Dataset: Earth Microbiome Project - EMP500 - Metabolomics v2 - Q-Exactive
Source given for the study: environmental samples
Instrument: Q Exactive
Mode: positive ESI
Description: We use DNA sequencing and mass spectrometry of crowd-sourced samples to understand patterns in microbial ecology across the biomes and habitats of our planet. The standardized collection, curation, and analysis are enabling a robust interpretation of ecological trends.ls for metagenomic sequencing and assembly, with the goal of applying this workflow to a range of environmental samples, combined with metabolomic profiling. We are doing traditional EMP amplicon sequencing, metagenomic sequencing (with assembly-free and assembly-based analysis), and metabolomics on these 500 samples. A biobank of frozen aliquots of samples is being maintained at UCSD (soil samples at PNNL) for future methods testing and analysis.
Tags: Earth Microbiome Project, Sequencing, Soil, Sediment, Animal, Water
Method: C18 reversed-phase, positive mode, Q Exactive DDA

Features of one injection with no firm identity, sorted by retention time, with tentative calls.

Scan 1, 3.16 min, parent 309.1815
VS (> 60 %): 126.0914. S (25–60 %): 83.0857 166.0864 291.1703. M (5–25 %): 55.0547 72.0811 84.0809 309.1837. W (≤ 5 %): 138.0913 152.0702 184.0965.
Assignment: Ion formula probably C16H25N2O4+. This scan alone may not settle the call. (p = 0.66).
Peaks:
55.0547: C4H7+
72.0811: C4H10N+
83.0857: C6H11+
84.0809: C5H10N+
126.0914: C7H12NO+
138.0913: C8H12NO+
166.0864: C9H12NO2+
291.1703: C16H23N2O3+ (H2O lost)
309.1837: C16H25N2O4+ (precursor)

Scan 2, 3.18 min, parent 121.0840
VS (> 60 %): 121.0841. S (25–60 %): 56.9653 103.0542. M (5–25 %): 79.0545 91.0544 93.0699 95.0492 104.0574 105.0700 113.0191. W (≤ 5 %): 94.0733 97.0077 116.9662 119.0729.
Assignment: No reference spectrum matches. Formula: undetermined.

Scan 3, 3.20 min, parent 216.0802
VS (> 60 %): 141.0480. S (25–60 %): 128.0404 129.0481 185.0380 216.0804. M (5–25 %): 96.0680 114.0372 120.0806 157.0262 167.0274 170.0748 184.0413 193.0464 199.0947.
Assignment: [M+H]+ of C8H13N3O2S; best candidate, uncertain: Ovothiol B, CNC(Cc1c(S)ncn1C)C(=O)O. Class: Carboxylic acids and derivatives. (p = 0.55).
Candidates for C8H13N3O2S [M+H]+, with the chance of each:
Ovothiol B, CNC(Cc1c(S)ncn1C)C(=O)O 55%
not listed 45%
Peaks:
114.0372: C5H8NS+
120.0806: C8H10N+ (H4N2O2S lost)
129.0481: C5H9N2S+ (C3H5NO2 lost)
141.0480: C6H9N2S+ (C2H5NO2 lost)
167.0274: C7H7N2OS+ (CH7NO lost)
170.0748: C7H12N3S+ (CH2O2 lost)
185.0380: C7H9N2O2S+ (CH5N lost)
216.0804: C8H14N3O2S+ (precursor)

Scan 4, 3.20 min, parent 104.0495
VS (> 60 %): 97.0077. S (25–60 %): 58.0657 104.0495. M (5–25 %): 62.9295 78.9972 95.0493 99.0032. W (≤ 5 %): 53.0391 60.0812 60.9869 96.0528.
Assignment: Ion formula probably C7H6N+. This ion alone may not settle the call. Some main peaks are unassigned, so the spectrum may be mixed.

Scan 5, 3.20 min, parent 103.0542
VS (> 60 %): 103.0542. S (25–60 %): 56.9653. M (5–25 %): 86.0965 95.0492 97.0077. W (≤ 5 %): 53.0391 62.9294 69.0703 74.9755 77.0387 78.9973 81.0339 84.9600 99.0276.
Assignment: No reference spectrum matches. Formula: undetermined. Fragments with one fitting formula: 77.0387 C6H5+, 53.0391 C4H5+.

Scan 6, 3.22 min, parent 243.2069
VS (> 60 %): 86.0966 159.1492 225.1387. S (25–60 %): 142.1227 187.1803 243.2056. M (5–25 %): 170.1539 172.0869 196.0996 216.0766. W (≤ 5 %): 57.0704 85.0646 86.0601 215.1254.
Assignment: Likely formula C13H26N2O2 ([M+H]+, ion C13H27N2O2+). Class: Carboxylic acids and derivatives. (p = 0.94).
Candidates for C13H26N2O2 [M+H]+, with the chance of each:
CCCCC(=O)NCCCCCNC(=O)CC (in silico) 14%
CCC(=O)NCCCCCNC(=O)CC(C)C (in silico) 5%
not listed 81%
Peaks:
86.0601: C4H8NO+
86.0966: C5H12N+
142.1227: C8H16NO+
159.1492: C8H19N2O+ (C5H8O lost)
170.1539: C10H20NO+ (C3H7NO lost)
187.1803: C10H23N2O+ (C3H4O lost)
243.2056: C13H27N2O2+ (precursor)

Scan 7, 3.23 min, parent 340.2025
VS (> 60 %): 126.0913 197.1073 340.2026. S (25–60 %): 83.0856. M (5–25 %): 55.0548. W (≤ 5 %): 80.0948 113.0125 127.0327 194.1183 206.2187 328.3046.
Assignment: Ion formula probably C20H26N3O2+. (p = 0.52).
Peaks:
55.0548: C4H7+
83.0856: C6H11+
126.0913: C7H12NO+
197.1073: C13H13N2+
340.2026: C20H26N3O2+ (precursor)

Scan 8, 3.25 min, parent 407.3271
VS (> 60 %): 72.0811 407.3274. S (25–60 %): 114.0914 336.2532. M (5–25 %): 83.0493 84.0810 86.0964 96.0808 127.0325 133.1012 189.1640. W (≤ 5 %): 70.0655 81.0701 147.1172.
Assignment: Ion formula probably C24H43N2O3+. (p = 0.70).
Peaks:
70.0655: C4H8N+
72.0811: C4H10N+
81.0701: C6H9+
83.0493: C5H7O+
84.0810: C5H10N+
86.0964: C5H12N+
96.0808: C6H10N+
114.0914: C6H12NO+
189.1640: C14H21+
336.2532: C20H34NO3+ (C4H9N lost)
407.3274: C24H43N2O3+ (precursor)

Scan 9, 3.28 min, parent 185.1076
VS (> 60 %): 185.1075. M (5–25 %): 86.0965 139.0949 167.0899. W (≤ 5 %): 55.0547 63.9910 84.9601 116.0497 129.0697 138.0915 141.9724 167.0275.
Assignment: The ion is C12H13N2+. This scan alone may not settle the call.

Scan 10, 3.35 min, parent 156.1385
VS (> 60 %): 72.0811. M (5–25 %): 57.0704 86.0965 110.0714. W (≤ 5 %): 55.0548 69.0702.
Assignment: Likely formula C9H17NO ([M+H]+, ion C9H18NO+). (p = 0.85).
Candidates, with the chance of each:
Imagabalin, CCCC(C)CC(N)CC(=O)O as [M+H-H2O]+ 5%
3-methyl-N-(2-methylprop-2-enyl)butanamide, C=C(C)CNC(=O)CC(C)C as [M+H]+ 3%
1-pyrrolidin-1-ylpentan-1-one, CCCCC(=O)N1CCCC1 as [M+H]+ 3%
not listed 89%
Peaks:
55.0548: C4H7+
57.0704: C4H9+ (C5H9NO lost)
72.0811: C4H10N+ (C5H8O lost)
86.0965: C5H12N+ (C4H6O lost)

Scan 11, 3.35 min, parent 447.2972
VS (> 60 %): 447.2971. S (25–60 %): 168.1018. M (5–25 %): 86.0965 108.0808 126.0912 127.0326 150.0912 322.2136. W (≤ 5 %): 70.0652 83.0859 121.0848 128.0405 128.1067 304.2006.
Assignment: Ion formula probably C24H39N4O4+. (p = 0.78).
Peaks:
70.0652: C4H8N+
83.0859: C6H11+
86.0965: C5H12N+
108.0808: C7H10N+
126.0912: C7H12NO+
128.1067: C7H14NO+
150.0912: C9H12NO+
168.1018: C9H14NO2+
322.2136: C17H28N3O3+
447.2971: C24H39N4O4+ (precursor)

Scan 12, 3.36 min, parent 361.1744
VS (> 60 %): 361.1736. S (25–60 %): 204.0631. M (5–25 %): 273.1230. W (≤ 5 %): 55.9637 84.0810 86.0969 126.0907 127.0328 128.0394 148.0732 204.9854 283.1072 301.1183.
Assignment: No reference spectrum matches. Formula: undetermined. Fragments with one fitting formula: 86.0969 C5H12N+, 84.0810 C5H10N+.

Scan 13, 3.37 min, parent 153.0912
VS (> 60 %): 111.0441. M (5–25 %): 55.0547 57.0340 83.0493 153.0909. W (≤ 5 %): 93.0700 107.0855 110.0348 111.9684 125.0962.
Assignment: Likely formula C9H12O2 ([M+H]+, ion C9H13O2+). (p = 0.80).
Candidates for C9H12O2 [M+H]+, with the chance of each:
2-Isopropyl-1,4-benzenediol, CC(C)c1cc(O)ccc1O 9%
4-butylcyclopent-4-ene-1,3-dione, CCCCC1=CC(=O)CC1=O 7%
3-butylidene-5-methylfuran-2-one, CCCC=C1C=C(C)OC1=O 5%
not listed 79%
Peaks:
55.0547: C4H7+ (C5H6O2 lost)
57.0340: C3H5O+ (C6H8O lost)
83.0493: C5H7O+ (C4H6O lost)
111.0441: C6H7O2+ (C3H6 lost)
153.0909: C9H13O2+ (precursor)

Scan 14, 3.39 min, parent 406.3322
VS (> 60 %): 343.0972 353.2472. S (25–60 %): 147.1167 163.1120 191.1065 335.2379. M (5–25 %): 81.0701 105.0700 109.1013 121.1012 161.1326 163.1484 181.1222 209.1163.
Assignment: The ion is C25H44NO3+. Class: Steroids and steroid derivatives. This scan alone may not settle the call. (p = 0.93).
Peaks:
81.0701: C6H9+
105.0700: C8H9+
109.1013: C8H13+
161.1326: C12H17+
163.1120: C11H15O+
163.1484: C12H19+
181.1222: C11H17O2+
191.1065: C12H15O2+

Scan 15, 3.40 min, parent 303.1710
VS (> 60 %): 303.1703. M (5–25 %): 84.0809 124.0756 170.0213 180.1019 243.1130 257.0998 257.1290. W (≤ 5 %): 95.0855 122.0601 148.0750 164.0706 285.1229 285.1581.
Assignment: Likely formula C17H22N2O3 ([M+H]+, ion C17H23N2O3+). This scan alone may not settle the call. (p = 0.80).
Peaks:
84.0809: C5H10N+
95.0855: C7H11+
122.0601: C7H8NO+
124.0756: C7H10NO+
148.0750: C9H10NO+
164.0706: C9H10NO2+
180.1019: C10H14NO2+
243.1130: C14H15N2O2+ (C3H8O lost)
257.1290: C15H17N2O2+ (C2H6O lost)
303.1703: C17H23N2O3+ (precursor)

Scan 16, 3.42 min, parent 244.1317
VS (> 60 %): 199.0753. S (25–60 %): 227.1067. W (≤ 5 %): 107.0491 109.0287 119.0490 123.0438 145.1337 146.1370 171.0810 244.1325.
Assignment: The ion is C13H19NNaO2+. This ion alone may not settle the call. Some main peaks are unassigned, so the spectrum may be mixed.

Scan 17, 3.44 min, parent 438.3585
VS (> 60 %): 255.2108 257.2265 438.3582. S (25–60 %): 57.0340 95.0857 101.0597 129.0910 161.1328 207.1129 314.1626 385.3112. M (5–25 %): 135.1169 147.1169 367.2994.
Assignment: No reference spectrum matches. Formula: undetermined. Fragments with one fitting formula: 161.1328 C12H17+, 129.0910 C7H13O2+, 101.0597 C5H9O2+, 95.0857 C7H11+, 57.0340 C3H5O+.

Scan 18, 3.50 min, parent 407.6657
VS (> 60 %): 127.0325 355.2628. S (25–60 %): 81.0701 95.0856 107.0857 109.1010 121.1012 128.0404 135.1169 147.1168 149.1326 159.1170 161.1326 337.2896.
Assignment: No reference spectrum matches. Formula: undetermined. Fragments with one fitting formula: 161.1326 C12H17+, 159.1170 C12H15+, 149.1326 C11H17+, 109.1010 C8H13+, 107.0857 C8H11+, 95.0856 C7H11+, 81.0701 C6H9+.

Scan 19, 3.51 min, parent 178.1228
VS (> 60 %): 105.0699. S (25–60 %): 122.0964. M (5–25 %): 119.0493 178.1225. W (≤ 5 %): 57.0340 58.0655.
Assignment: [M+H]+ of C11H15NO, probably N-Phenethylpropionamide, CCC(=O)NCCc1ccccc1. Class: Benzene and substituted derivatives. (p = 0.77).
Candidates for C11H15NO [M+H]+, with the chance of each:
N-Phenethylpropionamide, CCC(=O)NCCc1ccccc1 77%
not listed 23%
Peaks:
105.0699: C8H9+ (C3H7NO lost)
119.0493: C8H7O+ (C3H9N lost)
122.0964: C8H12N+ (C3H4O lost)
178.1225: C11H16NO+ (precursor)

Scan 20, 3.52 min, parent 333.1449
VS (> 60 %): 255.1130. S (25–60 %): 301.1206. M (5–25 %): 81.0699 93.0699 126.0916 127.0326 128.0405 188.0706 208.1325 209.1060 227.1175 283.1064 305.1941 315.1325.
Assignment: Ion formula probably C17H21N2O5+. (p = 0.84).
Candidates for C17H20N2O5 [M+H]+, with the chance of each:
COC(=O)C1C(c2ccc(OC)cc2)c2c([nH][nH]c2=O)CC1(C)O 13%
COC(=O)C1C(c2cccc(OC)c2)c2c([nH][nH]c2=O)CC1(C)O 4%
not listed 83%
Peaks:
81.0699: C6H9+
93.0699: C7H9+
126.0916: C7H12NO+
188.0706: C11H10NO2+
208.1325: C12H18NO2+
227.1175: C14H15N2O+
255.1130: C15H15N2O2+ (C2H6O3 lost)

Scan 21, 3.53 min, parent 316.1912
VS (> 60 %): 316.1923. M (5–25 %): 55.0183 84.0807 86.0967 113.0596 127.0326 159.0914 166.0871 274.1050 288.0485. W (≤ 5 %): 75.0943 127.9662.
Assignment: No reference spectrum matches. Formula: undetermined. Fragments with one fitting formula: 113.0596 C6H9O2+, 86.0967 C5H12N+, 84.0807 C5H10N+, 55.0183 C3H3O+.

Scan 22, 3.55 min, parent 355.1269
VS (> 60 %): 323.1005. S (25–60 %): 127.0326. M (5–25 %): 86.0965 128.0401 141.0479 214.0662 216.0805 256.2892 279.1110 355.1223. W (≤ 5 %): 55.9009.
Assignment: Ion formula probably C17H20N2NaO5+. This ion alone may not settle the call. (p = 0.82).
Peaks:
86.0965: C5H12N+
216.0805: C16H10N+
279.1110: C15H16N2NaO2+ (C2H4O3 lost)
323.1005: C16H16N2NaO4+ (CH4O lost)

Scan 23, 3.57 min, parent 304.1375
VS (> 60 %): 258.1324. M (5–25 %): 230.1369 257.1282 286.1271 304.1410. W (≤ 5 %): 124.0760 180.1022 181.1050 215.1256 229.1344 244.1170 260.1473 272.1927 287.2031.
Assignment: The ion is C16H19N2O4+. What was isolated is the M+1 isotope of that ion.

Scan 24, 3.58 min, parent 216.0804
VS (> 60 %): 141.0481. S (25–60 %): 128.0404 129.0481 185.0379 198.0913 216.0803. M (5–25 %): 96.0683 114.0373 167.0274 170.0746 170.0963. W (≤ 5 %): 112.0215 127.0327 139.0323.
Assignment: [M+H]+ of C8H13N3O2S; best candidate, uncertain: Ovothiol B, CNC(Cc1c(S)ncn1C)C(=O)O. Class: Carboxylic acids and derivatives. (p = 0.54).
Candidates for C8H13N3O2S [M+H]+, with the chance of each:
Ovothiol B, CNC(Cc1c(S)ncn1C)C(=O)O 54%
not listed 46%
Peaks:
114.0373: C5H8NS+
129.0481: C5H9N2S+ (C3H5NO2 lost)
139.0323: C6H7N2S+ (C2H7NO2 lost)
141.0481: C6H9N2S+ (C2H5NO2 lost)
167.0274: C7H7N2OS+ (CH7NO lost)
170.0746: C7H12N3S+ (CH2O2 lost)
185.0379: C7H9N2O2S+ (CH5N lost)
216.0803: C8H14N3O2S+ (precursor)

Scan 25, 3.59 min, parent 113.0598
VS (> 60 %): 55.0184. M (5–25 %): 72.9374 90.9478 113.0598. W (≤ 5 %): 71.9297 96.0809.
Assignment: The ion is C6H9O2+. This scan alone may not settle the call. (p = 0.97).
Candidates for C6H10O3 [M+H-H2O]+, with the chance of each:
2-hydroxypropyl prop-2-enoate, C=CC(=O)OCC(C)O 8%
3-hydroxypropyl prop-2-enoate, C=CC(=O)OCCCO 3%
not listed 89%
Peaks:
55.0184: C3H3O+ (C3H6O lost)
113.0598: C6H9O2+ (precursor)

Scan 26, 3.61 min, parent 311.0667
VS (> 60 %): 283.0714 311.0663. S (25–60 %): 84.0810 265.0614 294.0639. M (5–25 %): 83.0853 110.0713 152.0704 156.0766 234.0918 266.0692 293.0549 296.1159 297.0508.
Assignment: Likely formula C16H10N2O5 ([M+H]+, ion C16H11N2O5+). (p = 0.80).
Peaks:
265.0614: C15H9N2O3+ (CH2O2 lost)
266.0692: C15H10N2O3+•
283.0714: C15H11N2O4+ (CO lost)
293.0549: C16H9N2O4+ (H2O lost)
294.0639: C16H10N2O4+•
297.0508: C15H9N2O5+ (CH2 lost)
311.0663: C16H11N2O5+ (precursor)

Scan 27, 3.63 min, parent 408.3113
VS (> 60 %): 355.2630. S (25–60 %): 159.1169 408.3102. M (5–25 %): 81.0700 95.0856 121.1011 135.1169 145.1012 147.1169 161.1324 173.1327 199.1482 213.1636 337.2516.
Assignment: [M+NH4]+ of C24H38O4; a weak lead is 7alpha-hydroxy-3-oxo-5beta-cholan-24-oate, CC(CCC(=O)O)C1CCC2C3C(O)CC4CC(=O)CCC4(C)C3CCC12C or something close to it. Class: Steroids and steroid derivatives. (p = 0.65).
Candidates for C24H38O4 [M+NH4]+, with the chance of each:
Apocholic acid, CC(CCC(=O)O)C1CCC2=C3CCC4CC(O)CCC4(C)C3CC(O)C21C 30%
7alpha-hydroxy-3-oxo-5beta-cholan-24-oate, CC(CCC(=O)O)C1CCC2C3C(O)CC4CC(=O)CCC4(C)C3CCC12C 12%
not listed 58%
Peaks:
81.0700: C6H9+
95.0856: C7H11+
145.1012: C11H13+
159.1169: C12H15+
161.1324: C12H17+
173.1327: C13H17+
199.1482: C15H19+
213.1636: C16H21+
355.2630: C24H35O2+ (2 H2O + NH3 lost)
408.3102: C24H42NO4+ (precursor)

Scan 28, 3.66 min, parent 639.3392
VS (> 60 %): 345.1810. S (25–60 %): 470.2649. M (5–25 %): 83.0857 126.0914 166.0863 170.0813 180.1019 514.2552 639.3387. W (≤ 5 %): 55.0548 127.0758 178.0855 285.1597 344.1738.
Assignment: Likely formula C34H46N4O8 ([M+H]+, ion C34H47N4O8+). Class: Tetrapyrroles and derivatives. (p = 0.89).
Peaks:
83.0857: C6H11+
126.0914: C7H12NO+
166.0863: C9H12NO2+
170.0813: C8H12NO3+
180.1019: C10H14NO2+
345.1810: C19H25N2O4+
470.2649: C26H36N3O5+
514.2552: C27H36N3O7+
639.3387: C34H47N4O8+ (precursor)

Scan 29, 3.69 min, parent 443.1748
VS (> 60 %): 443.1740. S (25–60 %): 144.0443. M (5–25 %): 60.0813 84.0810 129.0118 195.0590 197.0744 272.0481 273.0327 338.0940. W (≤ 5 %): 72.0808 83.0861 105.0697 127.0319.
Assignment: Ion formula probably C22H27N4O4S+. (p = 0.54).
Peaks:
60.0813: C3H10N+
72.0808: C4H10N+
83.0861: C6H11+
84.0810: C5H10N+
105.0697: C8H9+
127.0319: C5H7N2S+
129.0118: C4H5N2OS+
144.0443: C9H6NO+
195.0590: C9H11N2OS+
197.0744: C9H13N2OS+
272.0481: C13H10N3O2S+
273.0327: C13H9N2O3S+
443.1740: C22H27N4O4S+ (precursor)
